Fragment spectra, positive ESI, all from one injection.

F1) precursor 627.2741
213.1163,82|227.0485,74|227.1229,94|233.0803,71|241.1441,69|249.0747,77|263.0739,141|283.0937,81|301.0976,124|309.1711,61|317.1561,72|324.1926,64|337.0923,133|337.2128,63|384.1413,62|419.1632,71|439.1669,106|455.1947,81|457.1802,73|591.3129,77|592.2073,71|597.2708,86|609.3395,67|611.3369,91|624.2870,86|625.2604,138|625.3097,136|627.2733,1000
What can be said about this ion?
Best ion formula, uncertain: C29H48KO12+. RT = 5.1 min.
Fragment ions: 241.1441 = C13H21O4+ | 263.0739 = C10H15O8+ | 301.0976 = C19H18KO+ | 309.1711 = C17H25O5+ | 455.1947 = C22H31O10+ | 457.1802 = C20H34KO9+ | 597.2708 = C28H46KO11+ loss of CH2O | 627.2733 = precursor

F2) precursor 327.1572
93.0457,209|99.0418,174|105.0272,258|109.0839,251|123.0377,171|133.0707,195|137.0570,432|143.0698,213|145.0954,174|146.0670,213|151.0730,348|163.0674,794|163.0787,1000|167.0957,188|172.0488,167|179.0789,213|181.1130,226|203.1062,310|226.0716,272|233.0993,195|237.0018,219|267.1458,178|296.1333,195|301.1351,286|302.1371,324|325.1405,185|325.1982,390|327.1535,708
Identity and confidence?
By mass alone: 145.0954 C6H13N2O2+. Formula: undetermined. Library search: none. RT = 3.0 min

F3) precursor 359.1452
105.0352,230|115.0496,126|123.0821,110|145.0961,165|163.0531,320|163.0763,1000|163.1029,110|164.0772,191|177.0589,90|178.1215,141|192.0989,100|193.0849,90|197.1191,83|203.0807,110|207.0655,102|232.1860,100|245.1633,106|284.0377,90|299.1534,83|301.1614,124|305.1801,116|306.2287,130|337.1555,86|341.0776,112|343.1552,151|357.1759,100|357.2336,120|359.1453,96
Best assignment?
By mass alone: 145.0961 C6H13N2O2+, 123.0821 C8H11O+. Ranked ion formulas (unconfirmed): C16H19N6O4+ (score 0.08, explains 70%). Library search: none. RT = 3.9 min

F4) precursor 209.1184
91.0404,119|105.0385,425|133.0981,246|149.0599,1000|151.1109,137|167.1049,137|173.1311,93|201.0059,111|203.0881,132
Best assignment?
Best ion formula, uncertain: C12H17O3+. This scan alone may not settle the call. RT = 3.8 min.
Fragment ions: 91.0404 = C3H7O3+ | 149.0599 = C9H9O2+ loss of C3H8O | 151.1109 = C10H15O+ loss of C2H2O2 | 167.1049 = C10H15O2+ loss of C2H2O

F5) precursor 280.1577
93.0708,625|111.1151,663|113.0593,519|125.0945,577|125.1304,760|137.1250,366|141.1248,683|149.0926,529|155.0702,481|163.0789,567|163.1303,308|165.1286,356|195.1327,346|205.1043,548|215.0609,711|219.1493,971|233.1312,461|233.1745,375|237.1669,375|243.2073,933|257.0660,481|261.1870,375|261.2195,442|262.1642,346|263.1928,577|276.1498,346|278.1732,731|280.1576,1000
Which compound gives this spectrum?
By mass alone: 111.1151 C8H15+, 93.0708 C7H9+. Formula: undetermined. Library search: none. RT = 5.0 min

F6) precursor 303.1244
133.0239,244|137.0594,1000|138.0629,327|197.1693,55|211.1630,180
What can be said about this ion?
Ion C17H19O5+, likely [M+H]+ of C17H18O5; structure open. This scan alone may not settle the call. RT = 2.3 min.
Fragment ions: 137.0594 = C8H9O2+

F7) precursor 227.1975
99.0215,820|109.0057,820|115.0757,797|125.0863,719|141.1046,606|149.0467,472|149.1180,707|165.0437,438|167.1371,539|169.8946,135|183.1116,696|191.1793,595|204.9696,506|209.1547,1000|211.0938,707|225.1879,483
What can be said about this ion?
Best ion formula, uncertain: C14H27O2+. This scan alone may not settle the call. Some main peaks are unassigned, so the spectrum may be mixed. RT = 5.2 min

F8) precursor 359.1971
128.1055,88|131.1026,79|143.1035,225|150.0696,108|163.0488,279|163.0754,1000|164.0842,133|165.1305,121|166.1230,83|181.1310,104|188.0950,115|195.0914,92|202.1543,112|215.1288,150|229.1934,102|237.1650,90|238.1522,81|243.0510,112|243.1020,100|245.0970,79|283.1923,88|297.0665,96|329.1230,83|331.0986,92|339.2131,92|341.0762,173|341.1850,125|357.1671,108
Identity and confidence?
Best ion formula, uncertain: C20H27N2O4+. RT = 4.5 min.
Fragment ions: 128.1055 = C7H14NO+ | 163.0488 = C8H7N2O2+ | 163.0754 = C10H11O2+ | 166.1230 = C10H16NO+ | 195.0914 = C13H11N2+ | 215.1288 = C11H19O4+ | 237.1650 = C18H21+ | 243.1020 = C15H15O3+ | 245.0970 = C18H13O+ | 341.1850 = C20H25N2O3+ loss of H2O

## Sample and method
Source: Homo sapiens
Mass spectrometer: maXis
Treatment: decomposition of donor body outdoors
Clinical group: deceased
Extract: 80% methanol
Method: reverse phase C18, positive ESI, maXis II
Material: skin swab
Study: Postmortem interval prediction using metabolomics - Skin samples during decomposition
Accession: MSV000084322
